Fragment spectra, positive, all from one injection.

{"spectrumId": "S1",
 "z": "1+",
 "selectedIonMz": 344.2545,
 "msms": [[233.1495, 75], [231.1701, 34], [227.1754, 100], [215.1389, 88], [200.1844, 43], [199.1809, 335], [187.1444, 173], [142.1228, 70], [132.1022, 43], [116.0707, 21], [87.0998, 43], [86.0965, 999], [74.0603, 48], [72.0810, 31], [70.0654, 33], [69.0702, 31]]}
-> [M+H]+ of C17H33N3O4; a weak lead is Leu-Ile-Val, CCC(C)C(NC(=O)C(N)CC(C)C)C(=O)NC(C(=O)O)C(C)C or something close to it. Confidence 0.52. It comes off at 152 s.
Chance of each structure for C17H33N3O4 [M+H]+: Leu-Leu-Val, CC(C)CC(N)C(=O)NC(CC(C)C)C(=O)NC(C(=O)O)C(C)C (0.05); Ile-Leu-Val, CCC(C)C(N)C(=O)NC(CC(C)C)C(=O)NC(C(=O)O)C(C)C (0.03); Leu-Ile-Val, CCC(C)C(NC(=O)C(N)CC(C)C)C(=O)NC(C(=O)O)C(C)C (0.03); none of these (0.89)
Peak formulas, by exact mass: 233.1495 C10H21N2O4+ (loss of C7H13N); 227.1754 C12H23N2O2+ (loss of C5H11NO2); 215.1389 C10H19N2O3+ (loss of C7H15NO); 199.1809 C11H23N2O+ (loss of C6H11NO3); 187.1444 C9H19N2O2+ (loss of C8H15NO2); 142.1228 C8H16NO+; 132.1022 C6H14NO2+; 86.0965 C5H12N+; 74.0603 C3H8NO+

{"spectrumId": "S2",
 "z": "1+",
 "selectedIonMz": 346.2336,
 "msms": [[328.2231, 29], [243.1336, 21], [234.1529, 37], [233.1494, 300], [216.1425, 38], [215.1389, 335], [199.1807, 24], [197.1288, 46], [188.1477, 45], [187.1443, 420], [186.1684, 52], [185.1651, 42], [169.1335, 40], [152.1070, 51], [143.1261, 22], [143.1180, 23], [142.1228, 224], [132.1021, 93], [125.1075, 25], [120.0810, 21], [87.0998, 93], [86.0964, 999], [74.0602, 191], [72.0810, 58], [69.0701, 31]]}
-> [M+H]+ of C16H31N3O5; a weak lead is Thr-Leu-Ile, CCC(C)C(NC(=O)C(CC(C)C)NC(=O)C(N)C(C)O)C(=O)O or something close to it. Class: Polypeptides. Confidence 0.52. It comes off at 156 s.
Chance of each structure for C16H31N3O5 [M+H]+: Thr-Ile-Ile, CCC(C)C(NC(=O)C(NC(=O)C(N)C(C)O)C(C)CC)C(=O)O (0.13); Thr-Ile-Leu, CCC(C)C(NC(=O)C(N)C(C)O)C(=O)NC(CC(C)C)C(=O)O (0.07); Thr-Leu-Ile, CCC(C)C(NC(=O)C(CC(C)C)NC(=O)C(N)C(C)O)C(=O)O (0.05); none of these (0.75)
Peak formulas, by exact mass: 233.1494 C10H21N2O4+ (loss of C6H11NO); 215.1389 C10H19N2O3+ (loss of C6H13NO2); 197.1288 C10H17N2O2+ (loss of C6H15NO3); 187.1443 C9H19N2O2+ (loss of C7H13NO3); 185.1651 C10H21N2O+ (loss of C6H11NO4); 152.1070 C9H14NO+ (loss of C7H18N2O4); 142.1228 C8H16NO+; 132.1021 C6H14NO2+; 86.0964 C5H12N+; 74.0602 C3H8NO+; 72.0810 C4H10N+

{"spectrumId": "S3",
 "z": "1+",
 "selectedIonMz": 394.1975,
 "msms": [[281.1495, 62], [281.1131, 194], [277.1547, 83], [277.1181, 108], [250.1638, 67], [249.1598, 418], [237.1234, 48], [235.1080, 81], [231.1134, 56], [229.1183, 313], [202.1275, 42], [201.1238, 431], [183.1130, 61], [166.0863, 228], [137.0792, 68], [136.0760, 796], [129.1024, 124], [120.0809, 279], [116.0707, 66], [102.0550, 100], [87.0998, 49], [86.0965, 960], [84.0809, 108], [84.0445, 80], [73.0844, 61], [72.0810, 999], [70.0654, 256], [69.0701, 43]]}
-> [M+H]+ of C19H27N3O6; a weak lead is Glu-Val-Phe, CC(C)C(NC(=O)C(N)CCC(=O)O)C(=O)NC(Cc1ccccc1)C(=O)O or something close to it. Confidence 0.53. It comes off at 149 s.
Peak formulas, by exact mass: 281.1495 C14H21N2O4+ (loss of C5H7NO2); 281.1131 C13H17N2O5+ (loss of C6H11NO); 277.1547 C15H21N2O3+ (loss of C4H7NO3); 277.1181 C14H17N2O4+ (loss of C5H11NO2); 249.1598 C14H21N2O2+ (loss of C5H7NO4); 237.1234 C12H17N2O3+ (loss of C7H11NO3); 235.1080 C12H15N2O3+ (loss of C7H13NO3); 231.1134 C13H15N2O2+ (loss of C6H13NO4); 229.1183 C10H17N2O4+ (loss of C9H11NO2); 201.1238 C9H17N2O3+ (loss of C10H11NO3); 183.1130 C9H15N2O2+; 166.0863 C9H12NO2+; 136.0760 C8H10NO+; 129.1024 C6H13N2O+; 120.0809 C8H10N+; 116.0707 C5H10NO2+; 102.0550 C4H8NO2+; 86.0965 C5H12N+; 84.0809 C5H10N+; 84.0445 C4H6NO+; 72.0810 C4H10N+; 70.0654 C4H8N+; 69.0701 C5H9+

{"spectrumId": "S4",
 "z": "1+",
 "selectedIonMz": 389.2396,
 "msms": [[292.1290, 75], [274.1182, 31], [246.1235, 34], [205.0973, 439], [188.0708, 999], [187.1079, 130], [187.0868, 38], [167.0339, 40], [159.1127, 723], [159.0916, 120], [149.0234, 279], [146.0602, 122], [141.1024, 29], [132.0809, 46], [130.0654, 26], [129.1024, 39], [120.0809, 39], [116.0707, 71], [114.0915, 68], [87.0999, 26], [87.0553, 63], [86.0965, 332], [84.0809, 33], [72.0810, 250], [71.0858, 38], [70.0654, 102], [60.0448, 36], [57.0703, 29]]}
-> C17H33N4O6+; most likely C17H32N4O6 as [M+H]+. No structure assigned. This scan alone may not settle the call. Confidence 0.78. It comes off at 152 s.
Peak formulas, by exact mass: 205.0973 C11H13N2O2+ (loss of C6H20N2O4); 188.0708 C11H10NO2+; 187.1079 C8H15N2O3+; 167.0339 C8H7O4+; 159.1127 C7H15N2O2+; 159.0916 C10H11N2+; 149.0234 C8H5O3+; 146.0602 C9H8NO+; 132.0809 C9H10N+; 116.0707 C5H10NO2+; 114.0915 C6H12NO+; 87.0553 C3H7N2O+; 86.0965 C5H12N+; 72.0810 C4H10N+; 70.0654 C4H8N+

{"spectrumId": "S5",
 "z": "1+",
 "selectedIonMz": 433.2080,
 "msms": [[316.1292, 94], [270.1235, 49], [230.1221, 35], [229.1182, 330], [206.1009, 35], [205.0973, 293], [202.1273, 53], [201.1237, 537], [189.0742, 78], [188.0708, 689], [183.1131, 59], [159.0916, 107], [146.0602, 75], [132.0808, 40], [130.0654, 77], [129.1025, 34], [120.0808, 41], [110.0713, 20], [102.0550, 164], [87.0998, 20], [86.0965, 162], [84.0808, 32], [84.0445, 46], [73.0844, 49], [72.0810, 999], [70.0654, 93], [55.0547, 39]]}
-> [M+H]+ of C21H28N4O6; a weak lead is CC(C)C(N)C(=O)NC(CCC(=O)O)C(=O)NC(Cc1c[nH]c2ccccc12)C(=O)O or something close to it. Class: Polypeptides. Confidence 0.52. It comes off at 158 s.
Chance of each structure for C21H28N4O6 [M+H]+: CC(C)C(N)C(=O)NC(CCC(=O)O)C(=O)NC(Cc1c[nH]c2ccccc12)C(=O)O (0.34); CC(C)C(NC(=O)C(N)CCC(=O)O)C(=O)NC(Cc1c[nH]c2ccccc12)C(=O)O (0.07); none of these (0.59)
Peak formulas, by exact mass: 316.1292 C16H18N3O4+ (loss of C5H11NO2); 270.1235 C15H16N3O2+ (loss of C6H13NO4); 229.1182 C10H17N2O4+; 205.0973 C11H13N2O2+; 201.1237 C9H17N2O3+; 188.0708 C11H10NO2+; 183.1131 C9H15N2O2+; 159.0916 C10H11N2+; 146.0602 C9H8NO+; 132.0808 C9H10N+; 130.0654 C9H8N+; 120.0808 C8H10N+; 102.0550 C4H8NO2+; 86.0965 C5H12N+; 84.0445 C4H6NO+; 72.0810 C4H10N+; 70.0654 C4H8N+

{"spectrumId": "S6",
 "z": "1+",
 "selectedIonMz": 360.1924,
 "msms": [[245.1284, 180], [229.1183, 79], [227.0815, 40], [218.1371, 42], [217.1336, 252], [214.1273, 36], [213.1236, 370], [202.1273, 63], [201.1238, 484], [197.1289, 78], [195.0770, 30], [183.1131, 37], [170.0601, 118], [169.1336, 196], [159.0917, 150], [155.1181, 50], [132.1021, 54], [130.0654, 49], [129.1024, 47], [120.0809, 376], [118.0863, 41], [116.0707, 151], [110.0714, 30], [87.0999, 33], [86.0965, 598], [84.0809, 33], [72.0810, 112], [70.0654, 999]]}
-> [M+H]+ of C19H25N3O4; a weak lead is Phe-Pro-Pro, NC(Cc1ccccc1)C(=O)N1CCCC1C(=O)N1CCCC1C(=O)O or something close to it. Class: Polypeptides. Confidence 0.70. It comes off at 159 s.
Chance of each structure for C19H25N3O4 [M+H]+: Phe-Pro-Pro, NC(Cc1ccccc1)C(=O)N1CCCC1C(=O)N1CCCC1C(=O)O (0.70); none of these (0.30)
Peak formulas, by exact mass: 245.1284 C14H17N2O2+ (loss of C5H9NO2); 229.1183 C10H17N2O4+ (loss of C9H9N); 217.1336 C13H17N2O+ (loss of C6H9NO3); 213.1236 C10H17N2O3+ (loss of C9H9NO); 201.1238 C9H17N2O3+ (loss of C10H9NO); 197.1289 C10H17N2O2+ (loss of C9H9NO2); 170.0601 C11H8NO+ (loss of C8H18N2O3); 169.1336 C9H17N2O+ (loss of C10H9NO3); 159.0917 C10H11N2+; 155.1181 C8H15N2O+; 132.1021 C6H14NO2+; 130.0654 C9H8N+; 129.1024 C6H13N2O+; 120.0809 C8H10N+; 118.0863 C5H12NO2+; 116.0707 C5H10NO2+; 86.0965 C5H12N+; 72.0810 C4H10N+; 70.0654 C4H8N+

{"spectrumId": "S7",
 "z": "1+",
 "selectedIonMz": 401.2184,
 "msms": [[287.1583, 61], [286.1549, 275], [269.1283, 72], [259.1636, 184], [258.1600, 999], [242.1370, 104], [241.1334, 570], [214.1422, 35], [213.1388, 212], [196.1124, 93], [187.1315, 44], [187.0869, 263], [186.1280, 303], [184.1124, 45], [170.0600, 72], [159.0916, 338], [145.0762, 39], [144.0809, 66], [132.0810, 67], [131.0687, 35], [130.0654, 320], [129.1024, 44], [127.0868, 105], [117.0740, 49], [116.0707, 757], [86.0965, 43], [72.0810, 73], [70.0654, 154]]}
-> [M+H]+ of C21H28N4O4; probably CC(C)C(NC(=O)C(N)Cc1c[nH]c2ccccc12)C(=O)N1CCCC1C(=O)O or a near isomer. Class: Carboxylic acids and derivatives. Confidence 0.76. It comes off at 158 s.
Chance of each structure for C21H28N4O4 [M+H]+: CC(C)C(NC(=O)C(N)Cc1c[nH]c2ccccc12)C(=O)N1CCCC1C(=O)O (0.76); none of these (0.24)
Peak formulas, by exact mass: 286.1549 C16H20N3O2+ (loss of C5H9NO2); 269.1283 C16H17N2O2+ (loss of C5H12N2O2); 258.1600 C15H20N3O+ (loss of C6H9NO3); 241.1334 C15H17N2O+ (loss of C6H12N2O3); 213.1388 C14H17N2+ (loss of C7H12N2O4); 196.1124 C14H14N+; 187.0869 C11H11N2O+; 186.1280 C13H16N+; 184.1124 C13H14N+; 170.0600 C11H8NO+; 159.0916 C10H11N2+; 144.0809 C10H10N+; 132.0810 C9H10N+; 130.0654 C9H8N+; 129.1024 C6H13N2O+; 127.0868 C6H11N2O+; 116.0707 C5H10NO2+; 86.0965 C5H12N+; 72.0810 C4H10N+; 70.0654 C4H8N+

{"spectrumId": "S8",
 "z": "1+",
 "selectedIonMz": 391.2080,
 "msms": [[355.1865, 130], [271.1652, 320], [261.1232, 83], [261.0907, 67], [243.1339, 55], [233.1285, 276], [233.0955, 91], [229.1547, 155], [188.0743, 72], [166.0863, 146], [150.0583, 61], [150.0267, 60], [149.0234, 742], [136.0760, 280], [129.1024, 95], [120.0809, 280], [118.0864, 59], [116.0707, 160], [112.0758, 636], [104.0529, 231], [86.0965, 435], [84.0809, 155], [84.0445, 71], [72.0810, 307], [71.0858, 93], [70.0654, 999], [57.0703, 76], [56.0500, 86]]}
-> C17H31N2O8+; most likely C17H30N2O8 as [M+H]+. No structure assigned. Class: Carboxylic acids and derivatives. Confidence 0.75. It comes off at 149 s.
Peak formulas, by exact mass: 355.1865 C17H27N2O6+ (loss of 2 H2O); 271.1652 C13H23N2O4+ (loss of C4H8O4); 261.1232 C14H17N2O3+ (loss of C3H14O5); 243.1339 C11H19N2O4+ (loss of C6H12O4); 229.1547 C11H21N2O3+ (loss of C6H10O5); 166.0863 C9H12NO2+; 149.0234 C8H5O3+; 136.0760 C8H10NO+; 129.1024 C6H13N2O+; 120.0809 C8H10N+; 118.0864 C5H12NO2+; 116.0707 C5H10NO2+; 112.0758 C6H10NO+; 86.0965 C5H12N+; 84.0809 C5H10N+; 84.0445 C4H6NO+; 72.0810 C4H10N+; 71.0858 C5H11+; 70.0654 C4H8N+; 57.0703 C4H9+; 56.0500 C3H6N+

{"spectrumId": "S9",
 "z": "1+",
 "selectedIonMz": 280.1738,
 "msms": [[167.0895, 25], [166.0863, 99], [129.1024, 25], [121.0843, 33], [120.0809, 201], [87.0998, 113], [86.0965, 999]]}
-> Best ion formula, uncertain: C15H23N2O3+. The selected precursor is its M+1 isotope peak. Confidence 0.51. It comes off at 156 s.

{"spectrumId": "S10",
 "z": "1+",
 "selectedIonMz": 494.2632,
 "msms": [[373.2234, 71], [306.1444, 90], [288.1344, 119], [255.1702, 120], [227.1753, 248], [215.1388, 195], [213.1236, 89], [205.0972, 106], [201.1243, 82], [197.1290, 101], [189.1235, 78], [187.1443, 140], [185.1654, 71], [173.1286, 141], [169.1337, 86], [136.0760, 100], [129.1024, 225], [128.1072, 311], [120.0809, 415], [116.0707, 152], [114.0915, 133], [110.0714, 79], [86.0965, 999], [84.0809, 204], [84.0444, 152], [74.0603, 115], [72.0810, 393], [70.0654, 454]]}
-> C23H36N5O7+; most likely C23H35N5O7 as [M+H]+. No structure assigned. This scan alone may not settle the call. Confidence 0.83. It comes off at 147 s.
Peak formulas, by exact mass: 306.1444 C15H20N3O4+ (loss of C8H16N2O3); 288.1344 C15H18N3O3+; 255.1702 C13H23N2O3+; 227.1753 C12H23N2O2+; 215.1388 C10H19N2O3+; 213.1236 C10H17N2O3+; 205.0972 C11H13N2O2+; 201.1243 C9H17N2O3+; 197.1290 C10H17N2O2+; 189.1235 C8H17N2O3+; 187.1443 C9H19N2O2+; 185.1654 C10H21N2O+; 173.1286 C8H17N2O2+; 169.1337 C9H17N2O+; 136.0760 C8H10NO+; 129.1024 C6H13N2O+; 128.1072 C7H14NO+; 120.0809 C8H10N+; 116.0707 C5H10NO2+; 114.0915 C6H12NO+; 110.0714 C5H8N3+; 86.0965 C5H12N+; 84.0809 C5H10N+; 84.0444 C4H6NO+; 74.0603 C3H8NO+; 72.0810 C4H10N+; 70.0654 C4H8N+

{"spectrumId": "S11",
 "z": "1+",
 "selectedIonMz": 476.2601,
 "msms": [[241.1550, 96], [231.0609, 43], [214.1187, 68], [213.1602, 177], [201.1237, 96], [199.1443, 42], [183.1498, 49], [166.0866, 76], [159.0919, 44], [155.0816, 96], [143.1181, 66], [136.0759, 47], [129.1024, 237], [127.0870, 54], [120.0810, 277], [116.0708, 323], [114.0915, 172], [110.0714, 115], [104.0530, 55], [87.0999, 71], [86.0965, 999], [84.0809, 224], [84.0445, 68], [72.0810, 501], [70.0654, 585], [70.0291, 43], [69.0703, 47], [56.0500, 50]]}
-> Small ions: 166.0866 C9H12NO2+, 155.0816 C7H11N2O2+, 143.1181 C7H15N2O+, 129.1024 C6H13N2O+, 127.0870 C6H11N2O+, 120.0810 C8H10N+, 116.0708 C5H10NO2+, 114.0915 C6H12NO+, 110.0714 C5H8N3+, 86.0965 C5H12N+, 84.0809 C5H10N+, 84.0445 C4H6NO+, 72.0810 C4H10N+, 70.0654 C4H8N+, 56.0500 C3H6N+. Formula candidates: C21H38N3O9+ (94% of fragment height). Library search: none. It comes off at 157 s.

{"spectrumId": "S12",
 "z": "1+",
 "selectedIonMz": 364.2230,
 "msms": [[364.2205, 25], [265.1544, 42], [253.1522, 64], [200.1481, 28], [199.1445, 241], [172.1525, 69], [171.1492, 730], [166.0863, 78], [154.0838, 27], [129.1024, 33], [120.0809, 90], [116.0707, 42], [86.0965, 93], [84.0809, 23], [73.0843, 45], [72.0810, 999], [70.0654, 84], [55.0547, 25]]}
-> [M+H]+ of C19H29N3O4; probably Val-Val-Phe, CC(C)C(N)C(=O)NC(C(=O)NC(Cc1ccccc1)C(=O)O)C(C)C or a near isomer. Class: Polypeptides. Confidence 0.75. It comes off at 158 s.
Chance of each structure for C19H29N3O4 [M+H]+: Val-Val-Phe, CC(C)C(N)C(=O)NC(C(=O)NC(Cc1ccccc1)C(=O)O)C(C)C (0.75); none of these (0.25)
Peak formulas, by exact mass: 364.2205 precursor; 265.1544 C14H21N2O3+ (loss of C5H9NO); 199.1445 C10H19N2O2+ (loss of C9H11NO2); 171.1492 C9H19N2O+ (loss of C10H11NO3); 166.0863 C9H12NO2+ (loss of C10H18N2O2); 120.0809 C8H10N+; 116.0707 C5H10NO2+; 86.0965 C5H12N+; 72.0810 C4H10N+; 70.0654 C4H8N+

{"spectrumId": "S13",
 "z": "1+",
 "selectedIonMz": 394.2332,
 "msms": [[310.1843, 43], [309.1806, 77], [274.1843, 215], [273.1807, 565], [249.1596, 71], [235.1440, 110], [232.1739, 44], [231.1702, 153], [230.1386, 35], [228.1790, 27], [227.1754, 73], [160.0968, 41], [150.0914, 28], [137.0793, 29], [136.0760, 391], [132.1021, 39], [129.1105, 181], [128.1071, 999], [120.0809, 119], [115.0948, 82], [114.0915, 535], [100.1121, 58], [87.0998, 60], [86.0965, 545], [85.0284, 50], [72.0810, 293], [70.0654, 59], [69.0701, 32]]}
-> [M+H]+ of C20H31N3O5; a weak lead is Tyr-Val-Ile, CCC(C)C(NC(=O)C(NC(=O)C(N)Cc1ccc(O)cc1)C(C)C)C(=O)O or something close to it. Confidence 0.51. It comes off at 154 s.
Peak formulas, by exact mass: 309.1806 C16H25N2O4+ (loss of C4H7NO); 273.1807 C13H25N2O4+ (loss of C7H7NO); 249.1596 C14H21N2O2+ (loss of C6H11NO3); 235.1440 C13H19N2O2+ (loss of C7H13NO3); 231.1702 C11H23N2O3+ (loss of C9H9NO2); 227.1754 C12H23N2O2+ (loss of C8H9NO3); 160.0968 C7H14NO3+; 136.0760 C8H10NO+; 128.1071 C7H14NO+; 120.0809 C8H10N+; 114.0915 C6H12NO+; 100.1121 C6H14N+; 86.0965 C5H12N+; 85.0284 C4H5O2+; 72.0810 C4H10N+; 70.0654 C4H8N+

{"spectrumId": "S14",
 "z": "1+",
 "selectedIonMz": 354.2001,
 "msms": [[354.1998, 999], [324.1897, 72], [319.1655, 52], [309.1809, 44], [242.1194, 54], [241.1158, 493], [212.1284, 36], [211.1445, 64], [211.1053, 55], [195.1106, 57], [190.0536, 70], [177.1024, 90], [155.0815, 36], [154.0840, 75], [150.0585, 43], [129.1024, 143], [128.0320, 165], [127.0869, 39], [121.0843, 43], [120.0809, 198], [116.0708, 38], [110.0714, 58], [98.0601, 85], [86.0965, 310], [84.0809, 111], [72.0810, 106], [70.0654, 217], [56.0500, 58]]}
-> C15H29N3NaO5+; most likely C15H29N3O5 as [M+Na]+. No structure assigned. Confidence 0.90. It comes off at 150 s.
Peak formulas, by exact mass: 354.1998 precursor; 324.1897 C14H27N3NaO4+ (loss of CH2O); 241.1158 C9H18N2NaO4+ (loss of C6H11NO); 212.1284 C11H18NO3+ (loss of C4H11N2NaO2); 211.1445 C11H19N2O2+ (loss of C4H10NNaO3); 211.1053 C8H16N2NaO3+ (loss of C7H13NO2); 195.1106 C8H16N2NaO2+ (loss of C7H13NO3); 177.1024 C10H13N2O+ (loss of C5H16NNaO4); 155.0815 C7H11N2O2+ (loss of C8H18NNaO3); 154.0840 C6H13NNaO2+; 129.1024 C6H13N2O+; 128.0320 C3H7NNaO3+; 127.0869 C6H11N2O+; 120.0809 C8H10N+; 116.0708 C5H10NO2+; 110.0714 C5H8N3+; 98.0601 C5H8NO+; 86.0965 C5H12N+; 84.0809 C5H10N+; 72.0810 C4H10N+; 70.0654 C4H8N+; 56.0500 C3H6N+

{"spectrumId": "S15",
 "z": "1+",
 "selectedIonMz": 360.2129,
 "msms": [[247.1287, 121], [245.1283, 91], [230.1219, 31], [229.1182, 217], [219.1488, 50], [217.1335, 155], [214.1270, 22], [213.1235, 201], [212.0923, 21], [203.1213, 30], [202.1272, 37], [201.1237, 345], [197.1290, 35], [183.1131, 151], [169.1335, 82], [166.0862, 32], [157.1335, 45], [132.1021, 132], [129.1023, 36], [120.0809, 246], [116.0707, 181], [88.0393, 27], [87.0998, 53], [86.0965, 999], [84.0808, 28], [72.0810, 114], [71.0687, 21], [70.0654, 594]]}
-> [M+H]+ of C16H29N3O6; a weak lead is Leu-Asp-Ile, CCC(C)C(NC(=O)C(CC(=O)O)NC(=O)C(N)CC(C)C)C(=O)O or something close to it. Confidence 0.51. It comes off at 156 s.
Chance of each structure for C16H29N3O6 [M+H]+: Ile-Asp-Ile, CCC(C)C(N)C(=O)NC(CC(=O)O)C(=O)NC(C(=O)O)C(C)CC (0.13); Leu-Asp-Ile, CCC(C)C(NC(=O)C(CC(=O)O)NC(=O)C(N)CC(C)C)C(=O)O (0.08); Ile-Asp-Leu, CCC(C)C(N)C(=O)NC(CC(=O)O)C(=O)NC(CC(C)C)C(=O)O (0.06); Leu-Asp-Leu, CC(C)CC(N)C(=O)NC(CC(=O)O)C(=O)NC(CC(C)C)C(=O)O (0.06); none of these (0.67)
Peak formulas, by exact mass: 247.1287 C10H19N2O5+ (loss of C6H11NO); 245.1283 C14H17N2O2+ (loss of C2H13NO4); 229.1182 C10H17N2O4+ (loss of C6H13NO2); 219.1488 C13H19N2O+ (loss of C3H11NO5); 217.1335 C13H17N2O+ (loss of C3H13NO5); 213.1235 C10H17N2O3+ (loss of C6H13NO3); 201.1237 C9H17N2O3+ (loss of C7H13NO3); 183.1131 C9H15N2O2+ (loss of C7H15NO4); 169.1335 C9H17N2O+ (loss of C7H13NO5); 157.1335 C8H17N2O+; 132.1021 C6H14NO2+; 120.0809 C8H10N+; 116.0707 C5H10NO2+; 86.0965 C5H12N+; 72.0810 C4H10N+; 70.0654 C4H8N+

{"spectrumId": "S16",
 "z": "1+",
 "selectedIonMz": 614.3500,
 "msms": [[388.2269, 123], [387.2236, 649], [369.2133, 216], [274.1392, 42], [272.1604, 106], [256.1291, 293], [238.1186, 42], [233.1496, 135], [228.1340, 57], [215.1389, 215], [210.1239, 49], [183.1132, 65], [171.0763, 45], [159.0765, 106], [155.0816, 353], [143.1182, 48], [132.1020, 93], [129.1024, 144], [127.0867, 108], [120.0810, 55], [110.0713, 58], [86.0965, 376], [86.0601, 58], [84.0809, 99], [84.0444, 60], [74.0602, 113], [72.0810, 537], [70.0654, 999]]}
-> C27H48N7O9+; most likely C27H47N7O9 as [M+H]+. No structure assigned. Confidence 0.78. It comes off at 153 s.
Peak formulas, by exact mass: 387.2236 C17H31N4O6+; 274.1392 C11H20N3O5+; 272.1604 C12H22N3O4+; 256.1291 C11H18N3O4+; 238.1186 C11H16N3O3+; 233.1496 C10H21N2O4+; 228.1340 C10H18N3O3+; 215.1389 C10H19N2O3+; 210.1239 C10H16N3O2+; 183.1132 C9H15N2O2+; 171.0763 C7H11N2O3+; 159.0765 C6H11N2O3+; 155.0816 C7H11N2O2+; 143.1182 C7H15N2O+; 132.1020 C6H14NO2+; 129.1024 C6H13N2O+; 127.0867 C6H11N2O+; 120.0810 C8H10N+; 110.0713 C5H8N3+; 86.0965 C5H12N+; 86.0601 C4H8NO+; 84.0809 C5H10N+; 84.0444 C4H6NO+; 74.0602 C3H8NO+; 72.0810 C4H10N+; 70.0654 C4H8N+

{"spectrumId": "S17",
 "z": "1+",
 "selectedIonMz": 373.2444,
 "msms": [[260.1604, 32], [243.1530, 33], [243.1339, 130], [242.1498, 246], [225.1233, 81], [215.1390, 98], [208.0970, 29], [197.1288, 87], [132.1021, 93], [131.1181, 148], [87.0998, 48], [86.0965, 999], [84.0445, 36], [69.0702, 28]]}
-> [M+H]+ of C17H32N4O5; a weak lead is Gln-Leu-Ile, CCC(C)C(NC(=O)C(CC(C)C)NC(=O)C(N)CCC(N)=O)C(=O)O or something close to it. Class: Carboxylic acids and derivatives. Confidence 0.51. It comes off at 154 s.
Peak formulas, by exact mass: 243.1339 C11H19N2O4+ (loss of C6H14N2O); 242.1498 C11H20N3O3+ (loss of C6H13NO2); 225.1233 C11H17N2O3+ (loss of C6H16N2O2); 215.1390 C10H19N2O3+ (loss of C7H14N2O2); 197.1288 C10H17N2O2+ (loss of C7H16N2O3); 132.1021 C6H14NO2+; 131.1181 C6H15N2O+; 86.0965 C5H12N+

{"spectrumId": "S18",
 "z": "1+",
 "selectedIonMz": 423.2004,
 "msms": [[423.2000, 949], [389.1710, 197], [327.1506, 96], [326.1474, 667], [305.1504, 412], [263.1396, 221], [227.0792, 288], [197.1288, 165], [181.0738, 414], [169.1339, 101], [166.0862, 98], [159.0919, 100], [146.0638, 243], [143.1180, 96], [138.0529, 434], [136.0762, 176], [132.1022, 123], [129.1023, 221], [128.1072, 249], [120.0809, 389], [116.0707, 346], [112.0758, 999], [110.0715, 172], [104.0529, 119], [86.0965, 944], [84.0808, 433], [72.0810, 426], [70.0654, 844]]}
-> Small ions: 169.1339 C9H17N2O+, 159.0919 C10H11N2+, 143.1180 C7H15N2O+, 136.0762 C8H10NO+, 132.1022 C6H14NO2+, 129.1023 C6H13N2O+, 128.1072 C7H14NO+, 120.0809 C8H10N+, 116.0707 C5H10NO2+, 112.0758 C6H10NO+, 110.0715 C5H8N3+, 86.0965 C5H12N+, 84.0808 C5H10N+, 72.0810 C4H10N+, 70.0654 C4H8N+. Formula: undetermined. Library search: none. It comes off at 158 s.

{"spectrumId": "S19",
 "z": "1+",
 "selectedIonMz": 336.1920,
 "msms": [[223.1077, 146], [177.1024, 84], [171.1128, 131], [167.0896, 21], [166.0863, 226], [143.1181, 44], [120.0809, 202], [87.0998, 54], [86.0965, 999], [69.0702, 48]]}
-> [M+H]+ of C17H25N3O4; a weak lead is Ile-Gly-Phe, CCC(C)C(N)C(=O)NCC(=O)NC(Cc1ccccc1)C(=O)O or something close to it. Class: Polypeptides. Confidence 0.61. It comes off at 158 s.
Chance of each structure for C17H25N3O4 [M+H]+: Ile-Gly-Phe, CCC(C)C(N)C(=O)NCC(=O)NC(Cc1ccccc1)C(=O)O (0.61); Leu-Gly-Phe, CC(C)CC(N)C(=O)NCC(=O)NC(Cc1ccccc1)C(=O)O (0.15); none of these (0.24)
Peak formulas, by exact mass: 223.1077 C11H15N2O3+ (loss of C6H11NO); 177.1024 C10H13N2O+ (loss of C7H13NO3); 171.1128 C8H15N2O2+ (loss of C9H11NO2); 166.0863 C9H12NO2+ (loss of C8H14N2O2); 143.1181 C7H15N2O+ (loss of C10H11NO3); 120.0809 C8H10N+; 86.0965 C5H12N+; 69.0702 C5H9+

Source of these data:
Organism or sample type: Bacteroides vulgatus
MS platform: Q Exactive
Study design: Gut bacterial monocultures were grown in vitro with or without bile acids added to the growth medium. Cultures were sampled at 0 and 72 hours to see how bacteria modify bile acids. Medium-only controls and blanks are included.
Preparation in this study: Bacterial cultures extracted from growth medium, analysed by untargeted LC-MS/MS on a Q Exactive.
Strain: G000012825 | Phocaeicola vulgatus ATCC 8482
Treatment: bile acids added
Material: bacterial culture
Time: 72 h
Data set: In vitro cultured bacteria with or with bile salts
Tags: Bile acids, Mono-culture
